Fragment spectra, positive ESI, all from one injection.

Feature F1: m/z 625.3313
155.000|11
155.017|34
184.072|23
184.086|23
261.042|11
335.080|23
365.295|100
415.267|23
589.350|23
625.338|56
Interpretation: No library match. No formula scored well. Losses from the precursor: HCl to 589.350. Retention 240 s.

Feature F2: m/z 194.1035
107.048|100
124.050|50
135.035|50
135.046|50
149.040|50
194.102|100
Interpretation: Best ion formula, uncertain: C8H12N5O+. The call may need more than this one scan. Estimated probability 0.77. Retention 242 s.
Peak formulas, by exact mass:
  124.050: C5H6N3O+ (C3H6N2 lost)
  194.102: C8H12N5O+ precursor
Chance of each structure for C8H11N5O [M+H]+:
  2-(dimethylamino)-9-methyl-1H-purin-6-one, CN(C)c1nc2c(ncn2C)c(=O)[nH]1, p=0.12
  CN(C)c1nc(O)c2c(ncn2C)n1, p=0.05
  2-(dimethylamino)-3-methyl-7H-purin-6-one, CN(C)c1nc(=O)c2[nH]cnc2n1C, p=0.03
  other, p=0.80

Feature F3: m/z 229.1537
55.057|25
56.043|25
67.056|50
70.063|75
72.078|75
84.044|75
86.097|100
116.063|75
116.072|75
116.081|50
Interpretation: Best ion formula, uncertain: C11H21N2O3+. The spectrum may be mixed. Retention 243 s.

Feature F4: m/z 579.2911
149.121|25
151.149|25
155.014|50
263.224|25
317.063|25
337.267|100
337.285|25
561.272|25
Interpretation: Best ion formula, uncertain: C32H44NaO8+. This ion alone may not settle the call. Retention 243 s.

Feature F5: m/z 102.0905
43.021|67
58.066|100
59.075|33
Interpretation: Best ion formula, uncertain: C5H12NO+. A better scan would help confirm this. Estimated probability 0.90. Retention 245 s.
Peak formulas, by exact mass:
  58.066: C3H8N+ (C2H4O lost)

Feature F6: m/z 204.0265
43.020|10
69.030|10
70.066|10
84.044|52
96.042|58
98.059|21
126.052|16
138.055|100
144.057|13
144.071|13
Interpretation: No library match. No formula scored well. Low-mass fragments fit 84.044 C4H6NO+. The spectrum may be mixed. Retention 245 s.

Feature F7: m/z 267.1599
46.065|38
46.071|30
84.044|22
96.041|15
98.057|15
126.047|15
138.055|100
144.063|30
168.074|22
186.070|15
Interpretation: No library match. No formula scored well. Low-mass fragments fit 46.065 C2H8N+. Retention 245 s.

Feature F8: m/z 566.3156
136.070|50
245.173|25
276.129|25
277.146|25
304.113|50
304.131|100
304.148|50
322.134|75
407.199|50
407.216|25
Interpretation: Best ion formula, uncertain: C27H50O10P+. What was isolated is the M+1 isotope of that ion. Retention 246 s.

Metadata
Organism or sample type: Homo sapiens
Instrument: ABI Sciex 6600 TripleTOF
Study design: Untargeted metabolomics of wild-type and circLARP2-deficient (CRISPR knockout) PLC hepatocellular carcinoma cells. The study asks how loss of this circular RNA changes cellular metabolism and lipid content.
Genotype: wild type
Material: Cultured cells
Strain: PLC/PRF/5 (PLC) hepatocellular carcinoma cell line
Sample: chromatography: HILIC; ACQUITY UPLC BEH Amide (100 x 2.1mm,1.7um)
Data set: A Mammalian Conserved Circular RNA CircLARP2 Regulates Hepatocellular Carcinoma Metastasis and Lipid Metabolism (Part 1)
